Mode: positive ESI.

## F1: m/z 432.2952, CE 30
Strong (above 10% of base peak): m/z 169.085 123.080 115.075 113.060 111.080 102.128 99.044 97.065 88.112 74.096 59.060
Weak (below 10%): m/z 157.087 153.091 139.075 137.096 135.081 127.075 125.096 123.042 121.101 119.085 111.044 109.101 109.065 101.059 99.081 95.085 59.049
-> Best ion formula, uncertain: C22H42NO7+. This scan alone may not settle the call. The spectrum may be mixed. RT = 0.1 min.
Assigned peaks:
m/z 74.096 C4H12N+
m/z 88.112 C5H14N+
m/z 95.085 C7H11+
m/z 97.065 C6H9O+
m/z 99.044 C5H7O2+
m/z 99.081 C6H11O+
m/z 101.059 C5H9O2+
m/z 102.128 C6H16N+
m/z 109.065 C7H9O+
m/z 109.101 C8H13+
m/z 111.044 C6H7O2+
m/z 111.080 C7H11O+
m/z 113.060 C6H9O2+
m/z 115.075 C6H11O2+
m/z 119.085 C9H11+
m/z 121.101 C9H13+
m/z 123.080 C8H11O+
m/z 125.096 C8H13O+
m/z 127.075 C7H11O2+
m/z 135.081 C9H11O+
m/z 137.096 C9H13O+
m/z 139.075 C8H11O2+
m/z 153.091 C9H13O2+
m/z 157.087 C8H13O3+
m/z 169.085 C9H13O3+

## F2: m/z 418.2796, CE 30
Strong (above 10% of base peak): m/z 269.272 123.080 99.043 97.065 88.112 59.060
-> Best ion formula, uncertain: C21H40NO7+. This scan alone may not settle the call. The spectrum may be mixed. RT = 0.1 min.
Assigned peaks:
m/z 88.112 C5H14N+
m/z 97.065 C6H9O+
m/z 99.043 C5H7O2+
m/z 123.080 C8H11O+

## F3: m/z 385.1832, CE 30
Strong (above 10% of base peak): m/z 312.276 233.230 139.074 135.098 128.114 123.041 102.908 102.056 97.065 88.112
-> Ion formula C17H30NaO8+; adduct and structure open. This ion alone may not settle the call. Some main peaks are unassigned, so the spectrum may be mixed. The spectrum may be mixed. RT = 0.1 min

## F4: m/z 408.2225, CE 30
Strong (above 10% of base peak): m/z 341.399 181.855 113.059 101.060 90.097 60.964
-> Best ion formula, uncertain: C18H34NO9+. This ion alone may not settle the call. Some main peaks are unassigned, so the spectrum may be mixed. The spectrum may be mixed. RT = 0.1 min

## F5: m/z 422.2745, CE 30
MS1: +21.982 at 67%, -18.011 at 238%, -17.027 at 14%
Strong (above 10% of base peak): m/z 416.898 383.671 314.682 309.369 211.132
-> Ion formula C20H40NO8+; adduct and structure open. This scan alone may not settle the call. Some main peaks are unassigned, so the spectrum may be mixed. RT = 0.1 min

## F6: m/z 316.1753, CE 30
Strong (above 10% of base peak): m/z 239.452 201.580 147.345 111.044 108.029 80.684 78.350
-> Ion formula C15H26NO6+; adduct and structure open. This scan alone may not settle the call. Some main peaks are unassigned, so the spectrum may be mixed. The spectrum may be mixed. RT = 0.1 min

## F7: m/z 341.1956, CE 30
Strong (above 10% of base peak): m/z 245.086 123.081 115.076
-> Best ion formula, uncertain: C18H29O6+. This scan alone may not settle the call. The spectrum may be mixed. RT = 0.1 min.
Assigned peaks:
m/z 115.076 C6H11O2+
m/z 123.081 C8H11O+

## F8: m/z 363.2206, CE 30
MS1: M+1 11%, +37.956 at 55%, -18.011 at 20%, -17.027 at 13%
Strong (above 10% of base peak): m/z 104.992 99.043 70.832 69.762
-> Ion formula C17H32NO7+; adduct and structure open. The selected precursor is its M+1 isotope peak. RT = 0.1 min

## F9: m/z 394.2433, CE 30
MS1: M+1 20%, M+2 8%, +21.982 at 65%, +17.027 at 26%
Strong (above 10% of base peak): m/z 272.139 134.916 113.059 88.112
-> Best ion formula, uncertain: C18H36NO8+. This ion alone may not settle the call. RT = 0.1 min.
Assigned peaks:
m/z 88.112 C5H14N+
m/z 113.059 C6H9O2+

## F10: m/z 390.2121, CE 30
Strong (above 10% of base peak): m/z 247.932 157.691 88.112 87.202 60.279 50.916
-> Best ion formula, uncertain: C18H32NO8+. This scan alone may not settle the call. Some main peaks are unassigned, so the spectrum may be mixed. The spectrum may be mixed. RT = 0.1 min

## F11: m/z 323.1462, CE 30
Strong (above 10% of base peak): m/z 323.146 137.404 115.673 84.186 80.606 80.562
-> Best ion formula, uncertain: C15H24NaO6+. This ion alone may not settle the call. Some main peaks are unassigned, so the spectrum may be mixed. The spectrum may be mixed. RT = 0.1 min

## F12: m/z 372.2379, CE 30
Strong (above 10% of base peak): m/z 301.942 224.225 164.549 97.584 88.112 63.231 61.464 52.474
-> Best ion formula, uncertain: C19H34NO6+. This ion alone may not settle the call. Some main peaks are unassigned, so the spectrum may be mixed. The spectrum may be mixed. RT = 0.1 min

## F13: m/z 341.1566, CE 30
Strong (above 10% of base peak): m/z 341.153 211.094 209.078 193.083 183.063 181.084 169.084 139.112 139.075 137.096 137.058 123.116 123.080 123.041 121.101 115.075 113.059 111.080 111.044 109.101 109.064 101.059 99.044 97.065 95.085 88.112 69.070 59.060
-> Low-mass fragments fit 139.112 C9H15O+, 139.075 C8H11O2+, 137.096 C9H13O+, 123.116 C9H15+, 123.080 C8H11O+, 121.101 C9H13+, 115.075 C6H11O2+, 113.059 C6H9O2+, 111.080 C7H11O+, 111.044 C6H7O2+, 109.101 C8H13+, 109.064 C7H9O+, 101.059 C5H9O2+, 99.044 C5H7O2+, 97.065 C6H9O+, 95.085 C7H11+, 88.112 C5H14N+, 69.070 C5H9+, 59.060 C2H7N2+. Ranked ion formulas (unconfirmed): C13H21N6O5+ 0.42. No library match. The spectrum may be mixed. RT = 0.1 min

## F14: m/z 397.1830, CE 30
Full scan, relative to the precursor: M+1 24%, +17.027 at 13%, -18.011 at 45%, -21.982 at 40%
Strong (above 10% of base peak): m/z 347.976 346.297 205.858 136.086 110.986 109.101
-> Ion formula C18H30NaO8+; adduct and structure open. This ion alone may not settle the call. Some main peaks are unassigned, so the spectrum may be mixed. RT = 0.1 min

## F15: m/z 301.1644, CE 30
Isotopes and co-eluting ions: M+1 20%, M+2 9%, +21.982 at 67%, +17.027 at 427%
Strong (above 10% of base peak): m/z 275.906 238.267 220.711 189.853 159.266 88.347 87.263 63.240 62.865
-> Best ion formula, uncertain: C15H25O6+. This scan alone may not settle the call. Some main peaks are unassigned, so the spectrum may be mixed. RT = 0.1 min

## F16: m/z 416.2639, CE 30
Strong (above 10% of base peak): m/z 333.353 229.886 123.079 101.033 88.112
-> Best ion formula, uncertain: C21H38NO7+. This scan alone may not settle the call. The spectrum may be mixed. RT = 0.1 min.
Assigned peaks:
m/z 88.112 C5H14N+
m/z 123.079 C8H11O+

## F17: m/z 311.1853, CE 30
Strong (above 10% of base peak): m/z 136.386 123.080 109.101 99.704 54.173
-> Best ion formula, uncertain: C17H27O5+. This scan alone may not settle the call. The spectrum may be mixed. RT = 0.1 min

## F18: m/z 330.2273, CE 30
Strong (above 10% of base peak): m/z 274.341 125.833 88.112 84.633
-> Best ion formula, uncertain: C17H32NO5+. Some main peaks are unassigned, so the spectrum may be mixed. The spectrum may be mixed. RT = 0.1 min

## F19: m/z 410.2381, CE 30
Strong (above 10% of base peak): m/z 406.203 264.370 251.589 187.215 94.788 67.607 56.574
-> Best ion formula, uncertain: C18H36NO9+. This ion alone may not settle the call. Some main peaks are unassigned, so the spectrum may be mixed. The spectrum may be mixed. RT = 0.1 min

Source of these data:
Acquired on: Thermo Orbitrap ID-X Tribrid
Sample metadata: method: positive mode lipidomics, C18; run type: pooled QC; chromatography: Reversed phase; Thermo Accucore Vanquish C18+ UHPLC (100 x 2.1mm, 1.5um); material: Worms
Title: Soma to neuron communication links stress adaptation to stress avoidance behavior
